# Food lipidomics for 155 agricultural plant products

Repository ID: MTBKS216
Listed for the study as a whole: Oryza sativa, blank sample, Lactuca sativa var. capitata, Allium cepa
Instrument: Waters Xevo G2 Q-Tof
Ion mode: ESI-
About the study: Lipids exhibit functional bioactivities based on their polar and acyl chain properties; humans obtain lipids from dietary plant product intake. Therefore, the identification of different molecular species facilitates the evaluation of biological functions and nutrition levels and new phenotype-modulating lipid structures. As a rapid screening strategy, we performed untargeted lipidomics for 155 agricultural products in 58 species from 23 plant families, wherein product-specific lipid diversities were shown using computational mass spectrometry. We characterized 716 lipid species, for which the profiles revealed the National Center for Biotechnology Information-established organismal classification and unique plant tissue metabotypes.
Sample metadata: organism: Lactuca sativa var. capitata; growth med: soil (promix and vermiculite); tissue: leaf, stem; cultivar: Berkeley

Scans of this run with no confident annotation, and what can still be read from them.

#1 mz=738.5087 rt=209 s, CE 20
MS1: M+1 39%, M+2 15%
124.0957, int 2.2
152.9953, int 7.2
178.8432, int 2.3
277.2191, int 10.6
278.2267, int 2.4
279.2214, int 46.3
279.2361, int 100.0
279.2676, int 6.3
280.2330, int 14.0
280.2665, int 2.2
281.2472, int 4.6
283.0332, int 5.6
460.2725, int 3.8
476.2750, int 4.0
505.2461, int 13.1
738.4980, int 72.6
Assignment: Ion formula C41H73NO8P-; adduct and structure open. A better scan would help confirm this.

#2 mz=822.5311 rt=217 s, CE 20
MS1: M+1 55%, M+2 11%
168.0448, int 4.8 (C11H6NO-)
224.0685, int 3.7
277.2177, int 100.0 (C18H29O2-)
277.2881, int 3.3
278.2114, int 6.9 (C17H28NO2-)
278.2297, int 16.2
279.2227, int 9.4
755.7590, int 3.5
762.4957, int 55.9
763.5088, int 32.3 (C43H74NO8P-•)
764.5024, int 6.8
Assignment: Tentatively the lipid PC 36:6 (C44H76NO8P, [M+HCOO]-). Estimated probability 0.59.

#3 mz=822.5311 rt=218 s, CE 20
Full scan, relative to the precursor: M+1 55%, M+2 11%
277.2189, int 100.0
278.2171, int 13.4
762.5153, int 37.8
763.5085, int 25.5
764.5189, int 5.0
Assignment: Ion formula C45H77NO10P-; adduct and structure open.

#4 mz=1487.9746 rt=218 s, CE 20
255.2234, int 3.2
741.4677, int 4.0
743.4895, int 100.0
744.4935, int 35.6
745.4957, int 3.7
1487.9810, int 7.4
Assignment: Ion formula C80H145O20P2-; adduct and structure open. This ion alone may not settle the call. Much of the strong signal is not assigned to this ion.

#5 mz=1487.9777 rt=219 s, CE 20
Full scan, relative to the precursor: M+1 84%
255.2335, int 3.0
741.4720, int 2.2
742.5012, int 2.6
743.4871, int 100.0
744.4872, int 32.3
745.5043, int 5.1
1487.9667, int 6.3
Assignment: Ion formula C80H145O20P2-; adduct and structure open. This ion alone may not settle the call. Much of the strong signal is not assigned to this ion.

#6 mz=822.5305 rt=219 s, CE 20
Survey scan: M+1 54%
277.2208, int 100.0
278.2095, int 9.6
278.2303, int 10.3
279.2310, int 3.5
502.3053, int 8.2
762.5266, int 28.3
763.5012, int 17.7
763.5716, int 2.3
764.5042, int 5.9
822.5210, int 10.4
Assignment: Tentative composition C45H77NO10P-. A better scan would help confirm this. Much of the strong signal is not assigned to this ion.

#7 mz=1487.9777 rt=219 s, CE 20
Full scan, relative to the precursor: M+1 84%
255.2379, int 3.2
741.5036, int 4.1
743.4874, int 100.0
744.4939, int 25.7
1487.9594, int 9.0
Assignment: Ion formula C80H145O20P2-; adduct and structure open. This ion alone may not settle the call. Much of the strong signal is not assigned to this ion.

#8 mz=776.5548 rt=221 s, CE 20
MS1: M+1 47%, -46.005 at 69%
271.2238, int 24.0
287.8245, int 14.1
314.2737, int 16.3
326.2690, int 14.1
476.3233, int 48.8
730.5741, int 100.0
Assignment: Ion formula C41H78NO12-; adduct and structure open. A better scan would help confirm this. Much of the strong signal is not assigned to this ion.

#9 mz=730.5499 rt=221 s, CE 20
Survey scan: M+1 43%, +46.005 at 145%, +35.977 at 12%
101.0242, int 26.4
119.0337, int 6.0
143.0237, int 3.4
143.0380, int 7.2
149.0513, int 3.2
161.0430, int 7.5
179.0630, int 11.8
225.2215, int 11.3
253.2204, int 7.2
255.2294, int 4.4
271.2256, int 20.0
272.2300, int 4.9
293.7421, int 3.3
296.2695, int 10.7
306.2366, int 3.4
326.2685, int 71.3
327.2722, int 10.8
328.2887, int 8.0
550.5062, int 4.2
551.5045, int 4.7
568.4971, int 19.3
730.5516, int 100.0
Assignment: Precursor loses C6H10O5 to 568.4971. Fragments with one fitting formula: 101.0242 C4H5O3-. Formula: undetermined. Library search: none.

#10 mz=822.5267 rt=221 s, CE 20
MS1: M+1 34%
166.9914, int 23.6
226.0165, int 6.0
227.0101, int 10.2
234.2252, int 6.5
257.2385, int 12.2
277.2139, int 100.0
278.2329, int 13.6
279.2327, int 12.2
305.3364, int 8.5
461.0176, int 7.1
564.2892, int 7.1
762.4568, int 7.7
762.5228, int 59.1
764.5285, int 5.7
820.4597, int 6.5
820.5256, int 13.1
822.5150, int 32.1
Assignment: Tentative composition C45H77NO10P-.

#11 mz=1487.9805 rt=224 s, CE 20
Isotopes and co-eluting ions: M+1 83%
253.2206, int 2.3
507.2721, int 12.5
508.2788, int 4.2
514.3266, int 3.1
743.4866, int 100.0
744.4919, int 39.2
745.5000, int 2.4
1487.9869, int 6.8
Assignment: Ion formula C80H145O20P2-; adduct and structure open. This ion alone may not settle the call. Much of the strong signal is not assigned to this ion.

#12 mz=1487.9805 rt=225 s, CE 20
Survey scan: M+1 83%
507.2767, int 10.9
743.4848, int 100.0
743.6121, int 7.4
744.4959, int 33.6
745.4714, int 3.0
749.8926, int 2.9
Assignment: Ion formula C80H145O20P2-; adduct and structure open. This ion alone may not settle the call. Much of the strong signal is not assigned to this ion.

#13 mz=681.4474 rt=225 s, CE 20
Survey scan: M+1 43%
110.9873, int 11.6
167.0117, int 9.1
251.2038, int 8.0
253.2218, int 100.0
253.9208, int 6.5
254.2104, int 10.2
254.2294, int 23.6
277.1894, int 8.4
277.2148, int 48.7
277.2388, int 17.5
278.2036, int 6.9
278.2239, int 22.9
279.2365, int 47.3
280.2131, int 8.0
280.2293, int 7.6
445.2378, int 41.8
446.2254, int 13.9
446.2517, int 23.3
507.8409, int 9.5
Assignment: Ion formula C38H66O8P-; adduct and structure open. A better scan would help confirm this. Much of the strong signal is not assigned to this ion.

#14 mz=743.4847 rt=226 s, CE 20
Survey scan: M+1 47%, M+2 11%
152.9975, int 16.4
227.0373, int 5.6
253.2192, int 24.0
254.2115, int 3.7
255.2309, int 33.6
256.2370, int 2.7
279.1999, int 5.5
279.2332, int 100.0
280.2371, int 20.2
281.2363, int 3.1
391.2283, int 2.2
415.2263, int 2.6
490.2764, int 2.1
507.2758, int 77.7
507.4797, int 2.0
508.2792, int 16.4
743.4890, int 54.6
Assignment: Ion formula C40H72O10P-; adduct and structure open. A better scan would help confirm this.

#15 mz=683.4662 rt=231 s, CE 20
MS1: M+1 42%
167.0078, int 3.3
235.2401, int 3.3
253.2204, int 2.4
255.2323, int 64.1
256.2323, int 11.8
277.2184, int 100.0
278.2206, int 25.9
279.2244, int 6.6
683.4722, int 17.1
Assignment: Ion formula C38H68O8P-; adduct and structure open. A better scan would help confirm this.

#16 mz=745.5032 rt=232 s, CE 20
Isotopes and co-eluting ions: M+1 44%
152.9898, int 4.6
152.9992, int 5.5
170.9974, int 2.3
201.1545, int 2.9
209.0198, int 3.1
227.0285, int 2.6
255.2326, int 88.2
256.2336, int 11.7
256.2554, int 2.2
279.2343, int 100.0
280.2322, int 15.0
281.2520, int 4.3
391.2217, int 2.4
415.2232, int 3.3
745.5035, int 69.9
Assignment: Ion formula C40H74O10P-; adduct and structure open. A better scan would help confirm this.

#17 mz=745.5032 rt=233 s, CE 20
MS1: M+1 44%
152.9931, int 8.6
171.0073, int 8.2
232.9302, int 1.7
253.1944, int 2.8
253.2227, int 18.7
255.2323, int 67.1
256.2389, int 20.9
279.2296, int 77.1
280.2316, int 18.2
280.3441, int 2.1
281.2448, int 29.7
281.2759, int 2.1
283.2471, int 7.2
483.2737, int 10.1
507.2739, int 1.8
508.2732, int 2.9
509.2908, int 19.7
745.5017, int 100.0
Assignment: Ion formula C40H74O10P-; adduct and structure open. A better scan would help confirm this.

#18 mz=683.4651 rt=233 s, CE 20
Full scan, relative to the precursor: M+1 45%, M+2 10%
110.9881, int 2.4
167.0115, int 7.2 (C4H8O5P-)
194.1377, int 2.8
253.2212, int 3.6
255.2300, int 32.9
256.2328, int 6.8
277.2155, int 100.0 (C18H29O2-)
277.3058, int 2.1
278.2252, int 8.2
279.2235, int 9.6
279.2401, int 7.0
280.2334, int 6.1
423.2400, int 4.6
423.2680, int 7.0 (C24H40O4P-)
447.2589, int 7.4
448.2772, int 2.1
Assignment: Likely formula C38H69O8P ([M-H]-, ion C38H68O8P-). Class: Glycerophospholipids. Estimated probability 0.92.
Chance of each structure for C38H69O8P [M-H]-: 0.10 CCCCCC=CCC=CCC=CCCCCC(=O)OC(COC(=O)CCCCCCCCCCCCCCC)COP(=O)(O)OC (in silico); 0.04 CCC=CCC=CCC=CCCCCCCCC(=O)OC(COC(=O)CCCCCCCCCCCCCC)COP(=O)(O)OCC; 0.04 CCC=CCC=CCC=CCCCCCCCC(=O)OCC(COP(=O)(O)OC)OC(=O)CCCCCCCCCCCCCCC (in silico); 0.82 none of these

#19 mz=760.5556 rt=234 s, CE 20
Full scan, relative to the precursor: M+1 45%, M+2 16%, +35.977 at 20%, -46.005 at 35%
101.0212, int 13.4
119.0346, int 6.2 (C4H7O4-)
120.8765, int 6.5
179.0538, int 19.9
184.9382, int 6.5
225.2298, int 9.3
277.2084, int 14.8
277.2288, int 37.8
534.4676, int 34.5
534.5104, int 7.2
535.4851, int 17.2 (C38H63O-)
552.4841, int 16.1
702.5397, int 10.3
714.5472, int 100.0 (C40H76NO9- (CH2O2 lost))
715.5560, int 76.3
716.5389, int 23.0
717.5500, int 7.2 (C40H77O10- (HNCO lost))
Assignment: Ion formula C41H78NO11-; adduct and structure open. A better scan would help confirm this. Estimated probability 0.95.

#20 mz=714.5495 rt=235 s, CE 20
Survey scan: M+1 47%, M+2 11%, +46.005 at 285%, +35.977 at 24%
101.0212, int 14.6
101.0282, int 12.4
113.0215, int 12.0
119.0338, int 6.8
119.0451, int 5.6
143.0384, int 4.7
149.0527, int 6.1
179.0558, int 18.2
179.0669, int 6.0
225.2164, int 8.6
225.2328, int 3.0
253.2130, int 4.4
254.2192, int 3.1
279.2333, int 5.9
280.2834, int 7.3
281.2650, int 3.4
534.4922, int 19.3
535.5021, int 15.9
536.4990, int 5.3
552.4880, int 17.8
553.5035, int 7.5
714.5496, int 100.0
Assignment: Ion formula C40H76NO9-; adduct and structure open.

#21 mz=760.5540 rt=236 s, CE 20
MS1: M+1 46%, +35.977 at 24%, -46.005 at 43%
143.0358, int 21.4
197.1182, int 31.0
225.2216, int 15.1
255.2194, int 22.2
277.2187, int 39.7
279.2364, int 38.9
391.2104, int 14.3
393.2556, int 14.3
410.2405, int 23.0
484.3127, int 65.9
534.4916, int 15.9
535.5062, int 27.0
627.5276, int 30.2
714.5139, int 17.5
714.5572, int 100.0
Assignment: Ion formula C41H78NO11-; adduct and structure open. A better scan would help confirm this.

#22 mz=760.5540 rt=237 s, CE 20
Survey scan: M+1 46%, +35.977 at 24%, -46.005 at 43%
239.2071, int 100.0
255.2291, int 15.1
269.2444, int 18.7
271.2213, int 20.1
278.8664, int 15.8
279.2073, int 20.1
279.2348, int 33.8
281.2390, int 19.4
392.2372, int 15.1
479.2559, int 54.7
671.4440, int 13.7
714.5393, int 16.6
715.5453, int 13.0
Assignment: Ion formula C41H78NO11-; adduct and structure open. A better scan would help confirm this. Much of the strong signal is not assigned to this ion.
